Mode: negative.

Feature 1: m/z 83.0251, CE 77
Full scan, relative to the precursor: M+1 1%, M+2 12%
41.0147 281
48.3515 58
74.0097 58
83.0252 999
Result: Ion C3H3N2O-, likely [M-H]- of C3H4N2O; structure open. This scan alone may not settle the call. Estimated probability 0.73. It comes off at 8.4 min.
Ranked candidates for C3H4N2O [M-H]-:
1,3-Dihydroimidazol-2-one, O=c1[nH]cc[nH]1 (26%)
Cyanoacetamide, N#CCC(N)=O (3%)
other (71%)

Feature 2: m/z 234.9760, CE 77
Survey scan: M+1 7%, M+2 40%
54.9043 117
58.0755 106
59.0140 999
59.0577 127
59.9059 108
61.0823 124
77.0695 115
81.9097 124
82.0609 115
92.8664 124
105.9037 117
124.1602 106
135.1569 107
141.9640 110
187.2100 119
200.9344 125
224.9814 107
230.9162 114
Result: Reads as inorganic or metal-containing ion. This scan alone may not settle the call. Estimated probability 0.78. It comes off at 8.4 min.

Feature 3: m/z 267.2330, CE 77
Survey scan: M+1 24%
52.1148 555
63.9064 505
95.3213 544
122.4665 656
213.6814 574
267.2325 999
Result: Best ion formula, uncertain: C17H31O2-. This scan alone may not settle the call. Some main peaks are unassigned, so the spectrum may be mixed. It comes off at 8.4 min.

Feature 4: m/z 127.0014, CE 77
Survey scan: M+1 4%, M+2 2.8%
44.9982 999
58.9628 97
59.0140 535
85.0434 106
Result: Probably not a sample metabolite as such: salt cluster ion, C3H4O4Na-. Estimated probability 0.96. It comes off at 8.4 min.

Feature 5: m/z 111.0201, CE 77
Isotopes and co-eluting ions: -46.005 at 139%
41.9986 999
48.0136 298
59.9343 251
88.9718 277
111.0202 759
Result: Composition C4H3N2O2-; not identified further. Likely class: Diazines. This scan alone may not settle the call. Estimated probability 0.98. It comes off at 8.3 min.
Annotated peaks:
111.0202: precursor
41.9986: CNO-

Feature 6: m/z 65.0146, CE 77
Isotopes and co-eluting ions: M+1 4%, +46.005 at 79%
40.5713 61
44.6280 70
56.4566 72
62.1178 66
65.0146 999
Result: Best ion formula, uncertain: C3HN2-. This scan alone may not settle the call. It comes off at 8.4 min.

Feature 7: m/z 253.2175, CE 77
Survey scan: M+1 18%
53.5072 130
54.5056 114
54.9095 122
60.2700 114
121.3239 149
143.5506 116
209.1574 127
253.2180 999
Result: Composition C16H29O2-; not identified further. This scan alone may not settle the call. It comes off at 8.4 min.

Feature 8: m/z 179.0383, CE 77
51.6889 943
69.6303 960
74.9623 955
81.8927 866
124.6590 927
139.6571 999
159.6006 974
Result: Best ion formula, uncertain: C6H11O4S-. Another ion of the same compound would help confirm this. Some main peaks are unassigned, so the spectrum may be mixed. It comes off at 8.4 min.

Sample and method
Acquired on: Thermo Orbitrap Exploris 240
Run type: blank
Run details: material: Bacterial cells
Title: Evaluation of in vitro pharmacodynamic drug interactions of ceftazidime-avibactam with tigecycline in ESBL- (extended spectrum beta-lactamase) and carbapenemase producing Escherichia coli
